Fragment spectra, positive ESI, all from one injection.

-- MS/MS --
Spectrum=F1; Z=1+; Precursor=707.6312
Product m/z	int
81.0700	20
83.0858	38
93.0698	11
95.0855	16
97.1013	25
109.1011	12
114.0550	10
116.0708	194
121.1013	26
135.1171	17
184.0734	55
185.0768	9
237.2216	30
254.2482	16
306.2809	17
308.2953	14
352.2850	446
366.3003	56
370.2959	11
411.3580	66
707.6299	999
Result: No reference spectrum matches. Candidate ion formulas, none certain: C43H83N2O5+ 0.45. Small ions: 121.1013 C9H13+, 116.0708 C5H10NO2+, 97.1013 C7H13+, 83.0858 C6H11+. Eluted at 8.9 min.

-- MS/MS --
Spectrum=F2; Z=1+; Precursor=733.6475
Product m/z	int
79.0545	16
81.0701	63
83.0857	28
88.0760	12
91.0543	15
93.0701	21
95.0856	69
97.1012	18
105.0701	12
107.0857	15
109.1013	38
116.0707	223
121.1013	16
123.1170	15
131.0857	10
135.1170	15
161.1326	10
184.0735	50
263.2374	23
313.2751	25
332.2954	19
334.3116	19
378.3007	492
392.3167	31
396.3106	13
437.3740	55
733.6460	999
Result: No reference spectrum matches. Candidate ion formulas, none certain: C45H85N2O5+ 0.21. Small ions: 116.0707 C5H10NO2+, 109.1013 C8H13+, 95.0856 C7H11+, 83.0857 C6H11+, 81.0701 C6H9+. Eluted at 9.0 min.

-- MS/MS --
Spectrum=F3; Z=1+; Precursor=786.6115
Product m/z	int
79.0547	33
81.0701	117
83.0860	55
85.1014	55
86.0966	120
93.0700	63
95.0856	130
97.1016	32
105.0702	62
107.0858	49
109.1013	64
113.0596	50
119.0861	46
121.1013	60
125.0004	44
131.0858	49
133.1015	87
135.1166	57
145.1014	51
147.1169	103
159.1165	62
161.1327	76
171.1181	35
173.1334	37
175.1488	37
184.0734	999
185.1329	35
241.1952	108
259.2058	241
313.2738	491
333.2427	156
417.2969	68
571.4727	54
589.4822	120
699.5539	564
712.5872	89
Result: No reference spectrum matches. No formula scored well. Small ions: 161.1327 C12H17+, 147.1169 C11H15+, 133.1015 C10H13+, 109.1013 C8H13+, 95.0856 C7H11+, 93.0700 C7H9+, 86.0966 C5H12N+, 81.0701 C6H9+. Eluted at 8.9 min.

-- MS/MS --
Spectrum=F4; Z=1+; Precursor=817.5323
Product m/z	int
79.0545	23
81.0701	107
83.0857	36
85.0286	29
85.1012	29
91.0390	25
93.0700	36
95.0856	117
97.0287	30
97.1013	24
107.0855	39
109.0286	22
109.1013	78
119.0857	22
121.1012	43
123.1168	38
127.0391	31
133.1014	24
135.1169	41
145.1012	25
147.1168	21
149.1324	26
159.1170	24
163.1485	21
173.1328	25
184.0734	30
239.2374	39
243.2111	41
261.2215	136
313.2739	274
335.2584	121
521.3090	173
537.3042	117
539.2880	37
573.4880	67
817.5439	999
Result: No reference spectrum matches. No formula scored well. Small ions: 135.1169 C10H15+, 123.1168 C9H15+, 121.1012 C9H13+, 109.1013 C8H13+, 107.0855 C8H11+, 95.0856 C7H11+, 83.0857 C6H11+, 81.0701 C6H9+. Eluted at 8.9 min.

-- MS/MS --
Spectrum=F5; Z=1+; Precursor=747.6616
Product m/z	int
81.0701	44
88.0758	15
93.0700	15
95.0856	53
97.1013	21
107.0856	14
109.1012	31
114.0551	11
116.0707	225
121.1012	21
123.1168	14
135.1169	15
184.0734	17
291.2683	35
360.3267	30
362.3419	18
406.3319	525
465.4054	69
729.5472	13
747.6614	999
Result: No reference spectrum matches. Candidate ion formulas, none certain: C46H87N2O5+ 0.33. Small ions: 116.0707 C5H10NO2+, 109.1012 C8H13+, 95.0856 C7H11+, 81.0701 C6H9+. Eluted at 8.9 min.

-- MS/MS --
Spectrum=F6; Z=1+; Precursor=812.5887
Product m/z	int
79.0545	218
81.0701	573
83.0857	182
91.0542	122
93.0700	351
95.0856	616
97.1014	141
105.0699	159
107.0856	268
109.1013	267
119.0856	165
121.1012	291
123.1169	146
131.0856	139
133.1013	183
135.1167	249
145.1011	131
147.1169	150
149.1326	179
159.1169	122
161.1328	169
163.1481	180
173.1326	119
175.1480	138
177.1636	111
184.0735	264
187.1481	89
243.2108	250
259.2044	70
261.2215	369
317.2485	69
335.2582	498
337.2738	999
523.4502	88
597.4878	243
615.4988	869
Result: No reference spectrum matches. No formula scored well. Small ions: 135.1167 C10H15+, 121.1012 C9H13+, 109.1013 C8H13+, 107.0856 C8H11+, 95.0856 C7H11+, 93.0700 C7H9+, 81.0701 C6H9+, 79.0545 C6H7+. Eluted at 8.9 min.

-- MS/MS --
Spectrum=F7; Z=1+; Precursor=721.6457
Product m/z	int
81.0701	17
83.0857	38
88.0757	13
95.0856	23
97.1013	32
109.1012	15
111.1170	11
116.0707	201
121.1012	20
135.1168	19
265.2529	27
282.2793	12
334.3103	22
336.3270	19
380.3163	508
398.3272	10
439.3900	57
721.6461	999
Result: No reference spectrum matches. Candidate ion formulas, none certain: C44H85N2O5+ 0.40. Small ions: 116.0707 C5H10NO2+, 97.1013 C7H13+, 83.0857 C6H11+. Eluted at 8.9 min.

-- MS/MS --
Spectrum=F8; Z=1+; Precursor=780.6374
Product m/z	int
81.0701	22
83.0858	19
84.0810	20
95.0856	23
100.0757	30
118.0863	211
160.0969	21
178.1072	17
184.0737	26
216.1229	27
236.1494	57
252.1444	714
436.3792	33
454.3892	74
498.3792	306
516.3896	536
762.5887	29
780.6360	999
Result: Peaks explained: 516.3896 C28H54NO7+, 498.3792 C28H52NO6+, 252.1444 C10H22NO6+, 118.0863 C5H12NO2+. Tentative composition C46H86NO8+. (p = 0.62). Eluted at 8.9 min.

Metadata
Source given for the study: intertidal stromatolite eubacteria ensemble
MS platform: Q Exactive
Preparation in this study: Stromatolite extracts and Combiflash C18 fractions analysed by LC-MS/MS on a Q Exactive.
Flag: 7
Setting: intertidal pool
Material: stromatolite
Data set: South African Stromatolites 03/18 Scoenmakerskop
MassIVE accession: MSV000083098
